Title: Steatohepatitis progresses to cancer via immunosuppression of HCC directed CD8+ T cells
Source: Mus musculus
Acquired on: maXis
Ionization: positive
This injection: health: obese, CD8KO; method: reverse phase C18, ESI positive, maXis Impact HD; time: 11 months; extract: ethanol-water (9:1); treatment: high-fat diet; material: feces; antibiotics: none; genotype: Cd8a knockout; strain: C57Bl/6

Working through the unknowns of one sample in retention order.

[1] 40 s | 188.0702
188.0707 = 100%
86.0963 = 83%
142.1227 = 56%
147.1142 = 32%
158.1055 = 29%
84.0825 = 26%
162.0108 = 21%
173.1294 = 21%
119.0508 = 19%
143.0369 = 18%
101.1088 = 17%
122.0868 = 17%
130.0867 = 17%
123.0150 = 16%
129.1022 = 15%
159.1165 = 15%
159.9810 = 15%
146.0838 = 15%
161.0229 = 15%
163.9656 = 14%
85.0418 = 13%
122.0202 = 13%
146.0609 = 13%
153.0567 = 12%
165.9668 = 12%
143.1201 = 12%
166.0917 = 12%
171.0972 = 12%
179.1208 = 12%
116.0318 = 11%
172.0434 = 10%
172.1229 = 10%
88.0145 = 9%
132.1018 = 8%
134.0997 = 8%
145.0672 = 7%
Best ion formula, uncertain: C9H11NNaO2+. This ion alone may not settle the call. Some main peaks are unassigned, so the spectrum may be mixed.

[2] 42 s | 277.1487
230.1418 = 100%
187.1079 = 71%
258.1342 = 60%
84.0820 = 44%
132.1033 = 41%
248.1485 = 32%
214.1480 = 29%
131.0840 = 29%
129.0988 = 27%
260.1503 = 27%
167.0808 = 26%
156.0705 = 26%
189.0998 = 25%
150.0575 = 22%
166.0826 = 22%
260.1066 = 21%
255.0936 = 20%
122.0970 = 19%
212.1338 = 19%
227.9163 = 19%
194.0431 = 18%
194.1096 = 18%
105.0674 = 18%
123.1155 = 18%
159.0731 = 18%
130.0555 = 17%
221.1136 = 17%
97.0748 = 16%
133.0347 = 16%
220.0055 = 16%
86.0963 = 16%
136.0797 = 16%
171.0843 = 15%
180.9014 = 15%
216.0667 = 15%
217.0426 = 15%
By mass alone: 86.0963 C5H12N+, 84.0820 C5H10N+. Formula: undetermined. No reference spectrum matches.

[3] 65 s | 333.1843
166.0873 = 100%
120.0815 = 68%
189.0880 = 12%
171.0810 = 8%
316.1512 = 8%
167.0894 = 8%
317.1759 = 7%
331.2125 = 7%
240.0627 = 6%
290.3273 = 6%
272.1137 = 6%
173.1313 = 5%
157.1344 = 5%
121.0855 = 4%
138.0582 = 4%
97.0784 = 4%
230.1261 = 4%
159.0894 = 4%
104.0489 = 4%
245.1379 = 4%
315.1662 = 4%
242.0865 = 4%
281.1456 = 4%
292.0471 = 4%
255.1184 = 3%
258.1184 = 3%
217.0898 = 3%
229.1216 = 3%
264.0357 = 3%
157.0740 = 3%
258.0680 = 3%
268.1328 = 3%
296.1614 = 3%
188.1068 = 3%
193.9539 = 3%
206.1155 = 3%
Best ion formula, uncertain: C18H25N2O4+. A better scan would help confirm this. Confidence 0.72.
Assigned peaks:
120.0815 C8H10N+
157.1344 C8H17N2O+
166.0873 C9H12NO2+
171.0810 C12H11O+
173.1313 C8H17N2O2+
189.0880 C7H13N2O4+

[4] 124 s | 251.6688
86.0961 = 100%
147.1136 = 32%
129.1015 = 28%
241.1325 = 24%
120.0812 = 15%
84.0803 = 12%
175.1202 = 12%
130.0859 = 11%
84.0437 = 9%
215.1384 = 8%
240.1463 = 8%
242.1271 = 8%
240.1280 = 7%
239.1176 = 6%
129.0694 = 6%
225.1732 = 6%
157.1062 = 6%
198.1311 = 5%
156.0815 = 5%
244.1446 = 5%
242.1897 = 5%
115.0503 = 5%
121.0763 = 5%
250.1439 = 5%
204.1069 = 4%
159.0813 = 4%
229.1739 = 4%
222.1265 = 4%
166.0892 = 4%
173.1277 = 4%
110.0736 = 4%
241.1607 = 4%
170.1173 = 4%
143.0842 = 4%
Formula: undetermined. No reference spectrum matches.

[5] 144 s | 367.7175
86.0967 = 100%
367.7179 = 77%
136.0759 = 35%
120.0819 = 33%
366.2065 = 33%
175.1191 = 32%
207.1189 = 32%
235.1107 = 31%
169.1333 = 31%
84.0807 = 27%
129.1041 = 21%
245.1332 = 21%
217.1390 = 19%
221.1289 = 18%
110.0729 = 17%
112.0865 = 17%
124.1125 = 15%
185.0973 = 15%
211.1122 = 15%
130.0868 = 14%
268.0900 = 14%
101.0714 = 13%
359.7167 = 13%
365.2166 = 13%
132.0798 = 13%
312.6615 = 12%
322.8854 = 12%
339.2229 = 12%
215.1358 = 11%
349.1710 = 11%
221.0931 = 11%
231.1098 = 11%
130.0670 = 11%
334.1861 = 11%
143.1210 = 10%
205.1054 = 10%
By mass alone: 130.0670 C9H8N+, 129.1041 C6H13N2O+, 120.0819 C8H10N+, 101.0714 C4H9N2O+, 86.0967 C5H12N+, 84.0807 C5H10N+. Formula: undetermined. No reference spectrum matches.

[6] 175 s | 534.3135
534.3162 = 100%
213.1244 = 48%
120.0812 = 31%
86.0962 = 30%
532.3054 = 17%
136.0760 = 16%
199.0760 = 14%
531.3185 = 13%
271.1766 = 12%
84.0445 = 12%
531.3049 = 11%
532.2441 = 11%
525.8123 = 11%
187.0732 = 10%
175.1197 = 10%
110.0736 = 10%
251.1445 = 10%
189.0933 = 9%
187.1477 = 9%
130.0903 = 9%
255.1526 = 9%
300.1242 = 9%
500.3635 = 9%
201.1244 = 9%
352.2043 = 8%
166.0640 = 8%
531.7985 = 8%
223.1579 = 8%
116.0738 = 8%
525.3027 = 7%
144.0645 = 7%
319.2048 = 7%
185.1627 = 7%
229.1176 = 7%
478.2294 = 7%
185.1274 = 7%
Best ion formula, uncertain: C23H44N5O9+. This ion alone may not settle the call. Confidence 0.55.
Assigned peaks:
84.0445 C4H6NO+
86.0962 C5H12N+
120.0812 C8H10N+
136.0760 C8H10NO+
175.1197 C6H15N4O2+
187.0732 C7H11N2O4+
187.1477 C14H19+
189.0933 C12H13O2+
199.0760 C13H11O2+
201.1244 C9H17N2O3+
213.1244 C10H17N2O3+
223.1579 C11H19N4O+
229.1176 C5H17N4O6+
251.1445 C18H19O+
255.1526 C16H19N2O+
271.1766 C12H23N4O3+
534.3162 C23H44N5O9+ (precursor)

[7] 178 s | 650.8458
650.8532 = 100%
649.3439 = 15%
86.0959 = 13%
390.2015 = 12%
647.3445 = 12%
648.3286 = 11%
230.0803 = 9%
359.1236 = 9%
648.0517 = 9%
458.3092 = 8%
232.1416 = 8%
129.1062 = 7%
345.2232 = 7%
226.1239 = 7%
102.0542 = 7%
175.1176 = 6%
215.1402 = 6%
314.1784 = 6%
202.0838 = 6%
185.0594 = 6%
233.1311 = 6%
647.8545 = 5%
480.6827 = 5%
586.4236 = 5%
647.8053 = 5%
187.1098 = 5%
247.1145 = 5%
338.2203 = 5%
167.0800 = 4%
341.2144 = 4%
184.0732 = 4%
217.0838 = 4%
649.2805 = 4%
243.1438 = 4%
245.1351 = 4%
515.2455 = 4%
By mass alone: 102.0542 C4H8NO2+, 86.0959 C5H12N+. Formula: undetermined. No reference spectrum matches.

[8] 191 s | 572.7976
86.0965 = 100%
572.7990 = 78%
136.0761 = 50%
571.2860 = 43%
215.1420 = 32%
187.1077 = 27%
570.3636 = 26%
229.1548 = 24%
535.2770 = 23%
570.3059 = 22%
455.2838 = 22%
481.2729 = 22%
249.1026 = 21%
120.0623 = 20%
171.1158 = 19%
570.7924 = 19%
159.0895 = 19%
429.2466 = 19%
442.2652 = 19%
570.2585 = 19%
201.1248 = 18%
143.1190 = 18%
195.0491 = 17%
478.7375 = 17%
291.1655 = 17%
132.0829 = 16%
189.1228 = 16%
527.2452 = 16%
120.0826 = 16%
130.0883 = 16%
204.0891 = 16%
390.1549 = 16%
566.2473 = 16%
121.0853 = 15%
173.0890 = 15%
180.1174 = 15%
By mass alone: 130.0883 C6H12NO2+, 121.0853 C5H13O3+, 120.0826 C8H10N+, 86.0965 C5H12N+. Formula: undetermined. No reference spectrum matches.

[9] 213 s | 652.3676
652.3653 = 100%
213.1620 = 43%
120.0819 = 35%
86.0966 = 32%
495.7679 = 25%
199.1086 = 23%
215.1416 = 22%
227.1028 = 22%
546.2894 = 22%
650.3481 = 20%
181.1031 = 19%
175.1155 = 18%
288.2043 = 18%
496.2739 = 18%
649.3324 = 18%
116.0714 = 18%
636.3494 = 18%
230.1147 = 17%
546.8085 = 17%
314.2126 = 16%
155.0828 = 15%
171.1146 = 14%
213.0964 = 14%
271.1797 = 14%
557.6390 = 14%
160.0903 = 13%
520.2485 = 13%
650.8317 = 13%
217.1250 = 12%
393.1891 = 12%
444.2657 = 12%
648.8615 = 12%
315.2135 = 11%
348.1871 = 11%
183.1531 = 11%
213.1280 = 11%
By mass alone: 120.0819 C8H10N+, 116.0714 C5H10NO2+, 86.0966 C5H12N+. Formula: undetermined. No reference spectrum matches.

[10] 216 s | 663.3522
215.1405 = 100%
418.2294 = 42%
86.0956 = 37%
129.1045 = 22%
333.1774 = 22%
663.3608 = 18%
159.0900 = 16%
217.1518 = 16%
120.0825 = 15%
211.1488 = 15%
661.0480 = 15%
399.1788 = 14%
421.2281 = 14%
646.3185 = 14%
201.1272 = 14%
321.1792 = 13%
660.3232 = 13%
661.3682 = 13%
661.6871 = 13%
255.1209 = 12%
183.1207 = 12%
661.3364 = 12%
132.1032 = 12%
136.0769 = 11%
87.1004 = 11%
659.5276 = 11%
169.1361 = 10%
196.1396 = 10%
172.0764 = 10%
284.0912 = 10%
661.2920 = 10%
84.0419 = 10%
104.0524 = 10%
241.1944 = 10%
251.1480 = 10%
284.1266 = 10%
By mass alone: 169.1361 C9H17N2O+, 129.1045 C6H13N2O+, 120.0825 C8H10N+, 86.0956 C5H12N+. Formula: undetermined. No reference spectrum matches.

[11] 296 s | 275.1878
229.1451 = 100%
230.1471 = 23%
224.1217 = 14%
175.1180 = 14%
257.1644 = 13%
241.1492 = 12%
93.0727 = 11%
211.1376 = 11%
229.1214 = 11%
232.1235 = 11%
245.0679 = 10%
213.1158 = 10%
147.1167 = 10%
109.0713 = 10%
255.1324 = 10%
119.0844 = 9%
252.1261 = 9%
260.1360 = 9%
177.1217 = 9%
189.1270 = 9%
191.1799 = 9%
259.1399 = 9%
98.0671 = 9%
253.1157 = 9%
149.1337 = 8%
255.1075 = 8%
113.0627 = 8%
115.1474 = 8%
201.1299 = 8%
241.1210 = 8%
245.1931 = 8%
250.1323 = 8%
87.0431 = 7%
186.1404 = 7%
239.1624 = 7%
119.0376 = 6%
Best ion formula, uncertain: C14H27O5+. A better scan would help confirm this. Some main peaks are unassigned, so the spectrum may be mixed.

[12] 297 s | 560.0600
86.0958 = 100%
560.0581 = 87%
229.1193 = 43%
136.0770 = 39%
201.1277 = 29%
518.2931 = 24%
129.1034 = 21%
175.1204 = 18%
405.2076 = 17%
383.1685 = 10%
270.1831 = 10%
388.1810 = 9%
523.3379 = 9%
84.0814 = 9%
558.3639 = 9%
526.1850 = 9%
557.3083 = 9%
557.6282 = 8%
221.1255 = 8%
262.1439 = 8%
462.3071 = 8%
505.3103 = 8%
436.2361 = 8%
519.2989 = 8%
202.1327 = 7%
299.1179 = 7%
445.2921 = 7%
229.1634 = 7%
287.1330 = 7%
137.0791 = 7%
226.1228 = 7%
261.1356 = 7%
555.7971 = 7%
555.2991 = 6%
By mass alone: 86.0958 C5H12N+, 84.0814 C5H10N+. Formula: undetermined. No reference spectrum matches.

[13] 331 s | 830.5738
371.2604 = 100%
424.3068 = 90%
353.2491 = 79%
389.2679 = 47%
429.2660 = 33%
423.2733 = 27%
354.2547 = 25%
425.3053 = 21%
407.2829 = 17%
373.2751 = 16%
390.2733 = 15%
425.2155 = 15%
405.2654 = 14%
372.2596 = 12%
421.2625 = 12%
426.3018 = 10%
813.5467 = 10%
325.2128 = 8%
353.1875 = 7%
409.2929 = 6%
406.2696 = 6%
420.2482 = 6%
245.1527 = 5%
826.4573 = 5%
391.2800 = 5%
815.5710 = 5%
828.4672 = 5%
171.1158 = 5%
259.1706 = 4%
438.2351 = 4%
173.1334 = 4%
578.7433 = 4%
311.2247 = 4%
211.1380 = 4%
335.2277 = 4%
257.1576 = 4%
Best ion formula, uncertain: C48H80NO10+. This ion alone may not settle the call. Confidence 0.86.
Assigned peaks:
173.1334 C13H17+
259.1706 C17H23O2+
311.2247 C18H31O4+
353.2491 C24H33O2+
371.2604 C24H35O3+
373.2751 C24H37O3+
389.2679 C24H37O4+
405.2654 C24H37O5+
407.2829 C24H39O5+
409.2929 C31H37+
421.2625 C24H37O6+
424.3068 C24H42NO5+
425.2155 C29H29O3+
425.3053 C28H41O3+
426.3018 C27H40NO3+
429.2660 C26H37O5+
438.2351 C19H36NO10+

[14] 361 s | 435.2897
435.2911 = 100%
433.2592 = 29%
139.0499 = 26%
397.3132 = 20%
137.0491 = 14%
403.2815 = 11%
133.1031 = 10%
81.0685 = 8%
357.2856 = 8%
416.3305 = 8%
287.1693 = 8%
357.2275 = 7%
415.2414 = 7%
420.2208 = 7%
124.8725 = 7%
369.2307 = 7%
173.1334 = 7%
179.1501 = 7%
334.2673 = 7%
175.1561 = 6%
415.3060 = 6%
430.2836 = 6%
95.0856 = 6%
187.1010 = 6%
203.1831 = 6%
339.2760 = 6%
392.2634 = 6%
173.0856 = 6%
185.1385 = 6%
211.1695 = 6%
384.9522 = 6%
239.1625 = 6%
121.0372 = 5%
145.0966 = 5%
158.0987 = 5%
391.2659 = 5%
Best ion formula, uncertain: C27H40NaO3+. This ion alone may not settle the call.

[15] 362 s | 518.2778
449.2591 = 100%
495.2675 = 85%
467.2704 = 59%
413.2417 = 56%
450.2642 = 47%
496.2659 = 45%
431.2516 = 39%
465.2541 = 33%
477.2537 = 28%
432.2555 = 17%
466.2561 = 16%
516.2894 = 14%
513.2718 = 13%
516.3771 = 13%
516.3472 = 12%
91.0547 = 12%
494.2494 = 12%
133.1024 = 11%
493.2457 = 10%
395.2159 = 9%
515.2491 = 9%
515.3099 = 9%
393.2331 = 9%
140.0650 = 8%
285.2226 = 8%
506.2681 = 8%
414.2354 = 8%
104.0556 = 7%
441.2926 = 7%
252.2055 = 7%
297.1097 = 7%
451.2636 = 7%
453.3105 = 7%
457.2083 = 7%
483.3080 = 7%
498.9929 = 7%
By mass alone: 133.1024 C10H13+, 91.0547 C7H7+. Formula: undetermined. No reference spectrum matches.
